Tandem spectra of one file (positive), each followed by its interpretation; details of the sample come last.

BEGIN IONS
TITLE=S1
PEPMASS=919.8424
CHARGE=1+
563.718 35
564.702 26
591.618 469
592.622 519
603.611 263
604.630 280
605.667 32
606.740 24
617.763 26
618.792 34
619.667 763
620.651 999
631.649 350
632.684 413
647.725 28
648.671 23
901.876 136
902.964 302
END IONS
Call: Best ion formula, uncertain: C57H111N2O6+. Another ion of the same compound would help confirm this. Eluted at 28.9 min.

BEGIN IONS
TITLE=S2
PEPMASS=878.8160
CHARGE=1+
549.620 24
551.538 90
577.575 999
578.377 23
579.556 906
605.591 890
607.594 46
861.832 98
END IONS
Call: Best ion formula, uncertain: C55H108NO6+. Eluted at 28.9 min.

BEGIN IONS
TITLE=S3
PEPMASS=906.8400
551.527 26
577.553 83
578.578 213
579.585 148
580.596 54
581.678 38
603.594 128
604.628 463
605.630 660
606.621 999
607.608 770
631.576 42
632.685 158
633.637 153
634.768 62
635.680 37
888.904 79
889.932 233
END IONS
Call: Best ion formula, uncertain: C57H110NO6+. The selected precursor is its M+2 isotope peak. Eluted at 28.9 min.

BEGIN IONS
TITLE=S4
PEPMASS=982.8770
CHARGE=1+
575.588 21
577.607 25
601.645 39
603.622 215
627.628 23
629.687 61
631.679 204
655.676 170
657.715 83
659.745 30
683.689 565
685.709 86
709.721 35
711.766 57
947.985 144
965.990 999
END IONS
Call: Best ion formula, uncertain: C63H116NO6+. Eluted at 28.9 min.

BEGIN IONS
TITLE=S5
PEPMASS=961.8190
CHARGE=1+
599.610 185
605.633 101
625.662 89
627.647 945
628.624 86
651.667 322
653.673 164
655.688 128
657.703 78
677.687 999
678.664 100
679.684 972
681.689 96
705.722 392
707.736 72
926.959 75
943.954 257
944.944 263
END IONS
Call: Composition C61H110NaO6+; not identified further. A better scan would help confirm this. Eluted at 29.0 min.

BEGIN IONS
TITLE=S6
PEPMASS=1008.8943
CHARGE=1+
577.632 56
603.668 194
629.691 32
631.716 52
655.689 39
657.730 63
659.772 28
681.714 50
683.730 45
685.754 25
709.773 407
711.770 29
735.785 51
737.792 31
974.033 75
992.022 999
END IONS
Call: Best ion formula, uncertain: C65H118NO6+. Some main peaks are unassigned, so the spectrum may be mixed. Eluted at 29.0 min.

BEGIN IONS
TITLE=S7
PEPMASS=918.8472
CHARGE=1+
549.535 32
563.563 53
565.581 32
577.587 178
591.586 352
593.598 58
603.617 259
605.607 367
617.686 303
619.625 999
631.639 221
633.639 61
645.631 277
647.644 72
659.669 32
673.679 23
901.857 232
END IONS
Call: Best ion formula, uncertain: C58H112NO6+. Eluted at 29.1 min.

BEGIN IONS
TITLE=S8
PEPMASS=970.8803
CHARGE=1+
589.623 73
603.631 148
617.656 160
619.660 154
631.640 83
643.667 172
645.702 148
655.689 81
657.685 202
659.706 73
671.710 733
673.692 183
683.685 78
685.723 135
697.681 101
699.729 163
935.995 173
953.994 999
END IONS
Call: Composition C62H116NO6+; not identified further. A better scan would help confirm this. Eluted at 29.2 min.

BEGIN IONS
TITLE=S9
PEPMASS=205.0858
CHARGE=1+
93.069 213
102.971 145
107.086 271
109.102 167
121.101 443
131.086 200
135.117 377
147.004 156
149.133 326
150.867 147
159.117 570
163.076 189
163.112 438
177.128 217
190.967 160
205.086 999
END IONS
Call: Best ion formula, uncertain: C12H13O3+. A better scan would help confirm this. Eluted at 29.3 min.

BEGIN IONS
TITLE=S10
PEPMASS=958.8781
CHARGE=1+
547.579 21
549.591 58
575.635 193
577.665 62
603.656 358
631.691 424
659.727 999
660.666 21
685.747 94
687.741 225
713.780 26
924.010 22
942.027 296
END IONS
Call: Best ion formula, uncertain: C61H116NO6+. Eluted at 29.3 min.

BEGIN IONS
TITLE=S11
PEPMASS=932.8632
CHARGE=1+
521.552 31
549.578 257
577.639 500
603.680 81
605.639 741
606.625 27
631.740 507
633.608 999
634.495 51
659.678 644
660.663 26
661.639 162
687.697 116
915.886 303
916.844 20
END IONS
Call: Best ion formula, uncertain: C59H114NO6+. Eluted at 29.4 min.

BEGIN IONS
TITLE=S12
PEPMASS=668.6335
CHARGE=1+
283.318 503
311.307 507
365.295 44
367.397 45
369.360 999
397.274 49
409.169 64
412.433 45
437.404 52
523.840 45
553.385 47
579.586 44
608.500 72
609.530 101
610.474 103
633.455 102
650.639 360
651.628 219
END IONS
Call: Best ion formula, uncertain: C45H82NO2+. Eluted at 29.4 min.

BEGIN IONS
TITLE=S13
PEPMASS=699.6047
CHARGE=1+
95.085 33
109.101 31
121.101 23
123.117 21
135.117 44 C10H15+
147.117 72 C11H15+
149.133 37
161.133 71 C12H17+
175.148 39
243.211 22
331.261 999 C20H36NaO2+
332.265 66
369.352 168 C27H45+
699.606 777 C47H80NaO2+ precursor
END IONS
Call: Likely the lipid CE 20:2 (C47H80O2, [M+Na]+). Eluted at 29.4 min.

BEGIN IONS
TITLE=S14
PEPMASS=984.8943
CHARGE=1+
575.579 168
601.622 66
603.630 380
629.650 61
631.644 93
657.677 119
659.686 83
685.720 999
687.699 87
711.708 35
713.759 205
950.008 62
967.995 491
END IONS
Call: Composition C63H118NO6+; not identified further. Eluted at 29.4 min.

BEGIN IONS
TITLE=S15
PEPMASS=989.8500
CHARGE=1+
595.594 28
597.543 189
599.538 34
603.602 25
623.572 141
625.579 356 C39H77O5+
651.606 93 C43H80NaO2+
653.613 105
679.611 159
681.715 143 C45H93O3+
685.720 86 C46H94NaO+
687.786 25
707.670 999
708.619 24
709.673 192
713.722 21
733.666 84
735.705 214
END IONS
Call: Ion C63H114NaO6+, likely [M+Na]+ of C63H114O6; structure open. A better scan would help confirm this. Eluted at 29.5 min.

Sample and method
Species: Homo sapiens
Mass spectrometer: LTQ Orbitrap Velos
Study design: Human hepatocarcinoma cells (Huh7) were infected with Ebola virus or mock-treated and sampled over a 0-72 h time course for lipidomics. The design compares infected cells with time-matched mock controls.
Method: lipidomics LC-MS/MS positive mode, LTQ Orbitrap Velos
Material: hepatocarcinoma cell line cells
Time: 48 h
Extract: chloroform/methanol lipid phase (MPLEx)
Treatment: Ebola virus infection
Dataset: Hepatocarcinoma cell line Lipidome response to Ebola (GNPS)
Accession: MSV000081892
